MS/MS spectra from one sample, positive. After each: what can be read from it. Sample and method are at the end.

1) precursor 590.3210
104.1072:3[C5H14NO+] 146.9814:2[C2H5NaO4P+] 291.2316:2 531.2472:42[C27H41NaO7P+ (loss of C3H9N)] 573.3936:5 590.3206:100[precursor]
-> Tentatively the lipid LPC 22:6 (C30H50NO7P, [M+Na]+). Confidence 0.63. Retention 75 s.

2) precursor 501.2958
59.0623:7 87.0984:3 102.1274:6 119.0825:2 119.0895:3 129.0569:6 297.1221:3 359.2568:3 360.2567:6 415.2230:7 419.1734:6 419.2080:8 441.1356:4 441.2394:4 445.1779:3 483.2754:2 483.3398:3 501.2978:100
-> Low-mass fragments fit 102.1274 C6H16N+. Retention 57 s.

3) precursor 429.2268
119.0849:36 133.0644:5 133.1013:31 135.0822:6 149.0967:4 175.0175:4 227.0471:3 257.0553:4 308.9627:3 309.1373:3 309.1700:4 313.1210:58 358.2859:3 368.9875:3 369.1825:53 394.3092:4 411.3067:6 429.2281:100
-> Formula candidates: C26H29N4O2+ 0.26. Low-mass fragments fit 149.0967 C10H13O+, 133.1013 C10H13+. Retention 44 s.

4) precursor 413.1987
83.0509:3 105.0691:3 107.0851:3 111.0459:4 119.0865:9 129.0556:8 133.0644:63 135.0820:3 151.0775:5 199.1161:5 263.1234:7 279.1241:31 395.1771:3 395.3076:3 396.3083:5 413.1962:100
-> Low-mass fragments fit 129.0556 C6H9O3+, 119.0865 C9H11+. Retention 44 s.

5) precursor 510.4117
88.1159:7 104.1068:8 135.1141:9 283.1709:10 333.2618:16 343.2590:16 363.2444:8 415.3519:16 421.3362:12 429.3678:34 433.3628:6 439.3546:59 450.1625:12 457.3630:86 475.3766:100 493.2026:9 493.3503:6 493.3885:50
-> Mass differences fit NH3 to 493.3885, H2O + NH3 to 475.3766. Low-mass fragments fit 104.1068 C5H14NO+. Retention 60 s.

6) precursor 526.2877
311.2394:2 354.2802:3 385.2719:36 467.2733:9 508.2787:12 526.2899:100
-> Mass differences fit H2O to 508.2787, C2H8NO4P to 385.2719. Retention 75 s.

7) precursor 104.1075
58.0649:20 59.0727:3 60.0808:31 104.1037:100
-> Low-mass fragments fit 60.0808 C3H10N+, 58.0649 C3H8N+. Retention 23 s.

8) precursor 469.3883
263.2369:3[C18H31O+] 291.2311:12 309.2438:3[C19H33O3+] 331.3369:3[C24H43+] 349.1655:25 349.3471:7[C24H45O+] 367.3578:12[C24H47O2+] 397.3479:9[C28H45O+ (loss of H8O4)] 405.3706:4 409.1765:3 415.3569:64[C28H47O2+ (loss of 3 H2O)] 433.3664:63[C28H49O3+ (loss of 2 H2O)] 451.3759:11 469.3883:100[precursor]
-> Ion C28H53O5+, likely [M+H]+ of C28H52O5; structure open. Confidence 0.87. Retention 83 s.

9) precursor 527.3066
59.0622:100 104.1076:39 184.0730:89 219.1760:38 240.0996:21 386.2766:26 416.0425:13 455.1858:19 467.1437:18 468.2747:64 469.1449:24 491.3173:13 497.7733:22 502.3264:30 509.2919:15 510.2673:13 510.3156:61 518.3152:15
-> Low-mass fragments fit 104.1076 C5H14NO+. Commonly read as 104.1076 (choline), though other structures fit. Retention 86 s.

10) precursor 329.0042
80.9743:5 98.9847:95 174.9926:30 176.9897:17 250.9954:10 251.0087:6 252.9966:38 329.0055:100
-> Ion formula probably C9H19Cl3O4P+. The selected precursor is its M+2 isotope peak. Retention 5 s.

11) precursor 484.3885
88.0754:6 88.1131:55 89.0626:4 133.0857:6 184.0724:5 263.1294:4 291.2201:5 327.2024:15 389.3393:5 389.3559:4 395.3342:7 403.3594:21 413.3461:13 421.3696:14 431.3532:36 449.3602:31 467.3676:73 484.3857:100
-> Low-mass fragments fit 88.1131 C5H14N+, 88.0754 C4H10NO+. Retention 66 s.

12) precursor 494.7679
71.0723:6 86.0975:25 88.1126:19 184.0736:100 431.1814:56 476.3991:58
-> Low-mass fragments fit 88.1126 C5H14N+, 86.0975 C5H12N+. Retention 92 s.

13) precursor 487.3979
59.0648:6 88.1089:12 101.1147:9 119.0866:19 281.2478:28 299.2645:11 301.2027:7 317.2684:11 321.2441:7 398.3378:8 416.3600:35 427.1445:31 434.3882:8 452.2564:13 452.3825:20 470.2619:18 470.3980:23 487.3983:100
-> Low-mass fragments fit 119.0866 C9H11+. Retention 63 s.

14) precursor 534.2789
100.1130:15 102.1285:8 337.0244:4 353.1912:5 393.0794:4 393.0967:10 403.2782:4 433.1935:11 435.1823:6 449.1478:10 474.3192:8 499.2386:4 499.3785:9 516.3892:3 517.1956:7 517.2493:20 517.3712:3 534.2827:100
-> Low-mass fragments fit 102.1285 C6H16N+, 100.1130 C6H14N+. Retention 58 s.

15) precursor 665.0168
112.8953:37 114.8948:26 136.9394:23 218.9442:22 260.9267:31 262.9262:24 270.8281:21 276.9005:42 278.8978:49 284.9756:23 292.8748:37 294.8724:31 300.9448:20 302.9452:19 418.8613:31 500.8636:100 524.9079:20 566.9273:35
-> Reads as inorganic or metal-containing ion. Confidence 0.65. Retention 22 s.

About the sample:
Organism or sample type: Rattus norvegicus
Study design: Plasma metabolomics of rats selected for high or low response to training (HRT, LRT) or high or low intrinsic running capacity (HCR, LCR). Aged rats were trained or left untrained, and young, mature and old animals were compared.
Method: RP LC-QTOF
Material: plasma
Project: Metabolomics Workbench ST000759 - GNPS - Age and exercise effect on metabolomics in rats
Tags: Metabolomics Workbench, ST000759, MS analysis
MassIVE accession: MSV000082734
